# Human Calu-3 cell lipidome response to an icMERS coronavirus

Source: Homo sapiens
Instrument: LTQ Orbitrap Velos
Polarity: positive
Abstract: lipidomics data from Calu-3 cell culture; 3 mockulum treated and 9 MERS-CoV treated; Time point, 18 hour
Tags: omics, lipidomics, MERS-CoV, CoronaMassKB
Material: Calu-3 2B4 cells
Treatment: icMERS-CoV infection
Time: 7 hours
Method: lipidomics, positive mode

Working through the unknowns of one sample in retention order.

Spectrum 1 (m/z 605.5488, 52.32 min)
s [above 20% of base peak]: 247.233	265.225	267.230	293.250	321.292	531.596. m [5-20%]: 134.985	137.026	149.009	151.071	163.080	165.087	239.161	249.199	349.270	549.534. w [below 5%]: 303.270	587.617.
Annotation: The ion is C39H73O4+. This scan alone may not settle the call. Some main peaks are unassigned, so the spectrum may be mixed.

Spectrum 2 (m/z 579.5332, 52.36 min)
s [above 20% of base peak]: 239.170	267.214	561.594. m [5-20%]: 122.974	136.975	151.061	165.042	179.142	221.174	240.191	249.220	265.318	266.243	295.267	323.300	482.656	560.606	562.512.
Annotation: The ion is C37H71O4+. This scan alone may not settle the call. Some main peaks are unassigned, so the spectrum may be mixed.

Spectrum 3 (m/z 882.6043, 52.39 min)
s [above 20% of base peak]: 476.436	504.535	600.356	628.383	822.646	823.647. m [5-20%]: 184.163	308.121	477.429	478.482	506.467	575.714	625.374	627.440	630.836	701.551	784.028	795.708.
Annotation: Best ion formula, uncertain: C45H89NO13P+. This ion alone may not settle the call.

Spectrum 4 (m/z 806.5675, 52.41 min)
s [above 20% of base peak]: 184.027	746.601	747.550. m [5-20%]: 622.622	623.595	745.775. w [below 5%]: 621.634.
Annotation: Best ion formula, uncertain: C46H81NO8P+. This scan alone may not settle the call. Some main peaks are unassigned, so the spectrum may be mixed.

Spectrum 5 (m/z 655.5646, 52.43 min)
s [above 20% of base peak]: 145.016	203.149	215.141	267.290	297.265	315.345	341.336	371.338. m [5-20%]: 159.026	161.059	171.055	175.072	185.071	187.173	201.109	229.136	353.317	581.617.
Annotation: The ion is C43H75O4+. This scan alone may not settle the call. Some main peaks are unassigned, so the spectrum may be mixed.

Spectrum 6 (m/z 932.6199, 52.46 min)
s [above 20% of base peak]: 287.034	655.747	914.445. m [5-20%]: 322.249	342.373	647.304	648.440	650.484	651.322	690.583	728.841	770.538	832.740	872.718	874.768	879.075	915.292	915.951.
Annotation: Best ion formula, uncertain: C49H91NO13P+. Some main peaks are unassigned, so the spectrum may be mixed.

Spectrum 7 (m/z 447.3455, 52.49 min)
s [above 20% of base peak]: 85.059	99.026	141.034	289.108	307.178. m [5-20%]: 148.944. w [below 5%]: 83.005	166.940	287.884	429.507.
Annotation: Best ion formula, uncertain: C28H47O4+. This scan alone may not settle the call. Some main peaks are unassigned, so the spectrum may be mixed.

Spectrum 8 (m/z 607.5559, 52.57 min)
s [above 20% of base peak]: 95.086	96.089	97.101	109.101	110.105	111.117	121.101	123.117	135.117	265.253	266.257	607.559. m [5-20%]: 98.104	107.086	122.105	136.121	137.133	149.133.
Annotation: Best ion formula, uncertain: C39H73O4+.

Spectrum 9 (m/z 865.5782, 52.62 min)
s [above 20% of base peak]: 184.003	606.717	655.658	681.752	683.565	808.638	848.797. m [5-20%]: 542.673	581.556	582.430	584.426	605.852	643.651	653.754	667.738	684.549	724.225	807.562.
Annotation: Best ion formula, uncertain: C45H86O13P+. This ion alone may not settle the call. Some main peaks are unassigned, so the spectrum may be mixed.

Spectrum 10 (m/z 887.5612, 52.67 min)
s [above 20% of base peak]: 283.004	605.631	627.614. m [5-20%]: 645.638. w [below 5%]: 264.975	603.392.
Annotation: Best ion formula, uncertain: C45H85NaO13P+. This scan alone may not settle the call.

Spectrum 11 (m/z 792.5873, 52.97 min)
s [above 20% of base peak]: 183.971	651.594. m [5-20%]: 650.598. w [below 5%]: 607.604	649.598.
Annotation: Best ion formula, uncertain: C46H83NO7P+. This scan alone may not settle the call. Some main peaks are unassigned, so the spectrum may be mixed.

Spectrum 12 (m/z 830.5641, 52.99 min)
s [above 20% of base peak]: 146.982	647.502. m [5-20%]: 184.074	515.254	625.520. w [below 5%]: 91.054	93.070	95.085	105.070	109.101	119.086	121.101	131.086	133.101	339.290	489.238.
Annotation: Likely formula C46H82NO8P ([M+Na]+, ion C46H82NNaO8P+). Class: Glycerophospholipids.
Fragment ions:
m/z 515.254 C27H41NaO6P+
m/z 339.290 C21H39O3+
m/z 146.982 C2H5NaO4P+
m/z 95.085 C7H11+

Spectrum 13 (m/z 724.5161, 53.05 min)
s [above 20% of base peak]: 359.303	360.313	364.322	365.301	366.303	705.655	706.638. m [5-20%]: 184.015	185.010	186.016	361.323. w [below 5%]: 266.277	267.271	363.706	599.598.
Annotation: Best ion formula, uncertain: C41H73NO7P+. The selected precursor is its M+2 isotope peak.

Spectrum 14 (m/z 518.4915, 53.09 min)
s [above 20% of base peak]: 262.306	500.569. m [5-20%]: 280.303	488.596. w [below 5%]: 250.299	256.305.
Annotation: The ion is C34H64NO2+. This scan alone may not settle the call. Some main peaks are unassigned, so the spectrum may be mixed.

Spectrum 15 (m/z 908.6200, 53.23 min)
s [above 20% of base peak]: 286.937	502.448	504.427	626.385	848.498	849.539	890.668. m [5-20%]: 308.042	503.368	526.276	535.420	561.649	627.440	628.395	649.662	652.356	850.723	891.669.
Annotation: Best ion formula, uncertain: C47H91NO13P+. This ion alone may not settle the call. Some main peaks are unassigned, so the spectrum may be mixed.

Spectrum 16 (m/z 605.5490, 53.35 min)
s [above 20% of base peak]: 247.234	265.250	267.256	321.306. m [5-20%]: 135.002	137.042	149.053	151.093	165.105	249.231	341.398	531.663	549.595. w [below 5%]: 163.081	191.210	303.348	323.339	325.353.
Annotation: Best ion formula, uncertain: C39H73O4+.

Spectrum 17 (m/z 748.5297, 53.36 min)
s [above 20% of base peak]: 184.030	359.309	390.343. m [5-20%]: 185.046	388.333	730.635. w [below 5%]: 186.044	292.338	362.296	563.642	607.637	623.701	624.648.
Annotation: Best ion formula, uncertain: C43H75NO7P+. This scan alone may not settle the call.

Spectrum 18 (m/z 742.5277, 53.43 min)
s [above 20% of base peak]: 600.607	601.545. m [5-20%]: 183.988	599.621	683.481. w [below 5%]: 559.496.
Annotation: The ion is C41H75NO8P+. Class: Glycerophospholipids. The selected precursor is its M+2 isotope peak.

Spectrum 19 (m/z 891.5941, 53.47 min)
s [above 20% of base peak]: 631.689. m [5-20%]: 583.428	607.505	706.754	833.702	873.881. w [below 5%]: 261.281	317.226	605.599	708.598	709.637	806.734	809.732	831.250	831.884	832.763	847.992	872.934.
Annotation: Best ion formula, uncertain: C47H88O13P+. This scan alone may not settle the call. Some main peaks are unassigned, so the spectrum may be mixed.

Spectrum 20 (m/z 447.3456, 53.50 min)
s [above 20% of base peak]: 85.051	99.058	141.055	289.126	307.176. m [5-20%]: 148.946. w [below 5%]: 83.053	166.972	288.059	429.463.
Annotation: Best ion formula, uncertain: C28H47O4+. This scan alone may not settle the call. Some main peaks are unassigned, so the spectrum may be mixed.

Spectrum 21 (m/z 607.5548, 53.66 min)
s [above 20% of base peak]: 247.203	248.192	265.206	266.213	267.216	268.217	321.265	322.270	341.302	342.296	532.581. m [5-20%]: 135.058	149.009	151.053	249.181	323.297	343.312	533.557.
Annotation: Mass differences fit C2H2O3 to 533.557.

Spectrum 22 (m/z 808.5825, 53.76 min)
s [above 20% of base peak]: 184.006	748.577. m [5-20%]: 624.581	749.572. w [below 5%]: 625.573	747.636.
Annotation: Best ion formula, uncertain: C46H83NO8P+. This scan alone may not settle the call.

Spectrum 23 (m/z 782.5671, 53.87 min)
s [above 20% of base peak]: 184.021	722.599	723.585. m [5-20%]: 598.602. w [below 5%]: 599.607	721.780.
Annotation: Best ion formula, uncertain: C44H81NO8P+. This scan alone may not settle the call.

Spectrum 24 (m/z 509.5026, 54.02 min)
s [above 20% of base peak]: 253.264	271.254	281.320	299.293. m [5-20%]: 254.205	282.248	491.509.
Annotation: Likely formula C32H64N2O2 ([M+H]+, ion C32H65N2O2+). Class: Fatty Acyls. This scan alone may not settle the call.
Fragment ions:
m/z 281.320 C20H41+
m/z 253.264 C16H33N2+
Chance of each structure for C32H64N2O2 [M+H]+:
0.45 N-[2-(tetradecanoylamino)ethyl]hexadecanamide, CCCCCCCCCCCCCCCC(=O)NCCNC(=O)CCCCCCCCCCCCC
0.55 other

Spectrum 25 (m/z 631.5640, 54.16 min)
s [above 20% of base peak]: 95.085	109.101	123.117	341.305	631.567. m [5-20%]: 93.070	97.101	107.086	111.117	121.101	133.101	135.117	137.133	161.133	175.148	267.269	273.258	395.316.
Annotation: Likely formula C41H76O5 ([M+H-H2O]+, ion C41H75O4+). Class: Glycerolipids.
Fragment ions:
m/z 631.567 precursor
m/z 395.316 C24H43O4+
m/z 341.305 C21H41O3+
m/z 273.258 C20H33+
m/z 267.269 C18H35O+
m/z 175.148 C13H19+
m/z 161.133 C12H17+
m/z 137.133 C10H17+
m/z 135.117 C10H15+
m/z 133.101 C10H13+
m/z 123.117 C9H15+
m/z 121.101 C9H13+
m/z 111.117 C8H15+
m/z 109.101 C8H13+
m/z 107.086 C8H11+
m/z 97.101 C7H13+
m/z 95.085 C7H11+
m/z 93.070 C7H9+
